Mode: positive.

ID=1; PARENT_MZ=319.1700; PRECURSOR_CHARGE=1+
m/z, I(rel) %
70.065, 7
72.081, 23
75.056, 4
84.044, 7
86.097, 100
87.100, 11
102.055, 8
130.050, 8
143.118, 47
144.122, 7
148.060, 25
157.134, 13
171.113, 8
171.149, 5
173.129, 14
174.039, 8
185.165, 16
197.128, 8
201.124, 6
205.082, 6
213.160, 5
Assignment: Likely formula C13H23N3O6 ([M+H]+, ion C13H24N3O6+). What was isolated is the M+1 isotope of that ion. RT 29 s.

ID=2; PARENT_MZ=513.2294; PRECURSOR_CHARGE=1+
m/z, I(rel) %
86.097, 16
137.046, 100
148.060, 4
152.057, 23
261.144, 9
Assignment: By mass alone: 137.046 C5H5N4O+, 86.097 C5H12N+. Commonly read as 86.097 (leucine or isoleucine immonium), though other structures fit. RT 24 s.

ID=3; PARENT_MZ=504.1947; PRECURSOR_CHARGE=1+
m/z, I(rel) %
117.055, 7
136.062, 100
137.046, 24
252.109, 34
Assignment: Best ion formula, uncertain: C18H34NO15+. A better scan would help confirm this. RT 23 s.

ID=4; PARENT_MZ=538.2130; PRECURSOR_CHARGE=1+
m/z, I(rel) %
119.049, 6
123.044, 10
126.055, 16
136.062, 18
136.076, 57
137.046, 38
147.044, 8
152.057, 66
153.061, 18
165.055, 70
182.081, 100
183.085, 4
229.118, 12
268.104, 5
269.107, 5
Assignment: By mass alone: 137.046 C5H5N4O+, 136.076 C8H10NO+, 136.062 C5H6N5+, 126.055 C6H8NO2+, 123.044 C7H7O2+. Commonly read as 136.076 (tyrosine immonium), 136.062 (protonated adenine), though other structures fit. RT 22 s.

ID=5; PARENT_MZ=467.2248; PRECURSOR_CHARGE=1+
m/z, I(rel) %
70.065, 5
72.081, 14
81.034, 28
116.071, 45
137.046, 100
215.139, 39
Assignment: By mass alone: 137.046 C5H5N4O+, 116.071 C5H10NO2+, 81.034 C5H5O+, 72.081 C4H10N+. Tentative formulas, best first: C20H31N6O7+ (92% of fragment height). RT 26 s.

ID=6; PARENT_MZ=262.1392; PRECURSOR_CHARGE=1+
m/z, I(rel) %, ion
62.982, 5, 
70.065, 9, C4H8N+
80.948, 6, 
84.044, 7, C4H6NO+
84.081, 100, C5H10N+
88.039, 5, C3H6NO2+
101.107, 7, C5H13N2+
120.003, 7, 
129.102, 42, C6H13N2O+
130.086, 15, C6H12NO2+
134.019, 8, 
134.045, 6, C4H8NO4+
141.993, 6, 
142.948, 7, 
147.113, 17, C6H15N2O2+
150.014, 11, 
158.093, 4, C6H12N3O2+
164.029, 9, C3H6N3O5+
164.920, 11, 
164.930, 61, 
175.119, 6, 
194.920, 17, 
209.092, 5, C10H13N2O3+
245.076, 4, 
245.111, 11, 
262.140, 27, C10H20N3O5+ precursor
Assignment: Likely formula C10H19N3O5 ([M+H]+, ion C10H20N3O5+). Likely class: Carboxylic acids and derivatives. RT 14 s.
Candidates for C10H19N3O5 [M+H]+, with the chance of each: 0.21 Alpha-Aspartyl-lysine, NCCCCC(NC(=O)C(N)CC(=O)O)C(=O)O; 0.18 H-Lys-Asp-OH, NCCCCC(N)C(=O)NC(CC(=O)O)C(=O)O; 0.04 Aspartylysine, NCCCCC(NC(=O)CC(N)C(=O)O)C(=O)O; 0.57 none of these

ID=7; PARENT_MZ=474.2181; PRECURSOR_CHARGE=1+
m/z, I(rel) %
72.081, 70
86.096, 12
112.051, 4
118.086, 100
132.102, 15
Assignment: By mass alone: 132.102 C6H14NO2+, 118.086 C5H12NO2+, 86.096 C5H12N+, 72.081 C4H10N+. Tentative formulas, best first: C18H36NO13+ (85% of fragment height). RT 20 s.

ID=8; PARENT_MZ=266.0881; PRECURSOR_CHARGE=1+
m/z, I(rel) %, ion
69.034, 7, C4H5O+
70.065, 5, C4H8N+
72.081, 11, 
84.045, 4, C4H6NO+
84.081, 8, 
86.097, 11, 
88.039, 4, C3H6NO2+
113.023, 6, C5H5O3+
120.081, 59, C8H10N+
122.071, 17, C6H8N3+
129.102, 17, 
136.062, 100, C5H6N5+
137.046, 55, C5H5N4O+
144.048, 4, 
152.057, 24, C5H6N5O+
175.119, 4, 
266.089, 13, C10H12N5O4+ precursor
Assignment: Likely formula C10H11N5O4 ([M+H]+, ion C10H12N5O4+). RT 25 s.
Candidates for C10H11N5O4 [M+H]+, with the chance of each: 0.10 Adenosine dialdehyde, Nc1ncnc2c1ncn2C(C=O)OC(C=O)CO; 0.06 5'-dehydroadenosine, Nc1ncnc2c1ncn2C1OC(C=O)C(O)C1O; 0.84 none of these

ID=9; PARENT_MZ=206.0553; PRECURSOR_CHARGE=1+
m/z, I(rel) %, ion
86.097, 24, C5H12N+
146.982, 100, C2H5NaO4P+
206.055, 31, C5H14NNaO4P+ precursor
Assignment: [M+Na]+ of C5H14NO4P, probably Phosphocholine, C[N+](C)(C)CCOP(=O)([O-])O. Likely class: Organic phosphoric acids and derivatives. RT 16 s.
Candidates for C5H14NO4P [M+Na]+, with the chance of each: 0.89 Phosphocholine, C[N+](C)(C)CCOP(=O)([O-])O; 0.11 none of these

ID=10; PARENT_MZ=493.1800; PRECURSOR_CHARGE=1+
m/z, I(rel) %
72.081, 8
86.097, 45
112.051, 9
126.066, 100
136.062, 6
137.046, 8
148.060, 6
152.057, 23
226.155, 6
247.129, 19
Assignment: By mass alone: 137.046 C5H5N4O+, 136.062 C5H6N5+, 126.066 C5H8N3O+, 112.051 C4H6N3O+, 86.097 C5H12N+, 72.081 C4H10N+. Commonly read as 86.097 (leucine or isoleucine immonium), though other structures fit. RT 22 s.

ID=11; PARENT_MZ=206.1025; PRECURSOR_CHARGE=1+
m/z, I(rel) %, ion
81.034, 6, C5H5O+
112.076, 12, C6H10NO+
120.081, 100, 
128.107, 8, 
142.123, 6, 
146.060, 13, 
166.086, 24, 
Assignment: Best ion formula, uncertain: C9H12N5O+. A better scan would help confirm this. RT 28 s.
Candidates for C9H11N5O [M+H]+, with the chance of each: 0.27 9-(tetrahydrofuryl)adenine, Nc1ncnc2c1ncn2C1CCCO1; 0.73 none of these

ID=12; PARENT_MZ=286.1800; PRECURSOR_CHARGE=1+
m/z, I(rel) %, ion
70.065, 100, C4H8N+
72.081, 20, C4H10N+
84.081, 5, C5H10N+
86.097, 17, C5H12N+
116.071, 19, C5H10NO2+
141.102, 20, 
143.118, 5, 
169.097, 14, 
169.134, 5, 
173.092, 27, 
183.149, 6, 
187.108, 41, 
197.129, 4, 
215.139, 40, 
225.160, 4, 
286.176, 14, 
Assignment: Best ion formula, uncertain: C18H24NO2+. This spectrum alone may not be enough to confirm it. RT 29 s.

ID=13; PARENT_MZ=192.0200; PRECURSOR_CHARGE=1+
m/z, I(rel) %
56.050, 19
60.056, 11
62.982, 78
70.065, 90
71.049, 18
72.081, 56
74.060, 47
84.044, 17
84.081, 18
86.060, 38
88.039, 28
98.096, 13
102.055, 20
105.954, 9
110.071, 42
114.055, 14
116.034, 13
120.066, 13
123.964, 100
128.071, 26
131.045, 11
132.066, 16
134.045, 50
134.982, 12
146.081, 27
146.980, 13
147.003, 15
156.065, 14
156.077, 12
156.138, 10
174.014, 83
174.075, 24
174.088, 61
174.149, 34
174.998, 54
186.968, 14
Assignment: By mass alone: 116.034 C4H6NO3+, 114.055 C5H8NO2+. RT 18 s.

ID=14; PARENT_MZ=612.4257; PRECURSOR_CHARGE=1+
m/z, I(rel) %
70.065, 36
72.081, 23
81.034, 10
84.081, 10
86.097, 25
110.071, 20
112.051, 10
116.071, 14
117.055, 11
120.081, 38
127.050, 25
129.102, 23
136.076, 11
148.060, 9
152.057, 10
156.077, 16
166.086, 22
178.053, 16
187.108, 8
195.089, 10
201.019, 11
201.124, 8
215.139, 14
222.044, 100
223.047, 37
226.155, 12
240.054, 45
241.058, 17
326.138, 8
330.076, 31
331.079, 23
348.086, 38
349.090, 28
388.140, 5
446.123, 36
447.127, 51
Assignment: By mass alone: 156.077 C6H10N3O2+, 136.076 C8H10NO+, 129.102 C6H13N2O+, 127.050 C5H7N2O2+, 120.081 C8H10N+, 117.055 C5H9O3+, 116.071 C5H10NO2+, 112.051 C4H6N3O+, 110.071 C5H8N3+, 86.097 C5H12N+, 84.081 C5H10N+, 81.034 C5H5O+, 72.081 C4H10N+, 70.065 C4H8N+. Commonly read as 120.081 (phenylalanine immonium), 110.071 (histidine immonium), 86.097 (leucine or isoleucine immonium), though other structures fit. RT 30 s.

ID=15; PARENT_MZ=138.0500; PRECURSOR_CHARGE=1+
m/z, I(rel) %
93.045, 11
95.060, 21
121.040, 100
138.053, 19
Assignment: No confident match or formula. RT 16 s.

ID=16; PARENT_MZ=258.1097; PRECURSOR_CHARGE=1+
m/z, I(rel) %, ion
70.065, 16, C4H8N+
84.045, 14, C4H6NO+
84.081, 14, C5H10N+
86.096, 8, C5H12N+
104.107, 100, C5H14NO+
110.035, 5, 
112.051, 35, 
125.000, 9, C2H6O4P+
127.061, 10, 
128.045, 9, 
129.102, 19, 
130.050, 5, C5H8NO3+
130.086, 6, C6H12NO2+
141.102, 5, 
169.097, 4, 
184.073, 6, C5H15NO4P+
187.108, 13, 
258.110, 16, C8H21NO6P+ precursor
Assignment: Best ion formula, uncertain: C8H21NO6P+. Likely class: Glycerophospholipids. RT 20 s.

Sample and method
Source given for the study: environmental samples
Mass spectrometer: Q Exactive
Preparation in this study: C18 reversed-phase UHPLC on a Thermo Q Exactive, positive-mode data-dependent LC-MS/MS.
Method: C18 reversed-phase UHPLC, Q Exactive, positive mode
Study: EMP 500 Metabolomics
Keywords: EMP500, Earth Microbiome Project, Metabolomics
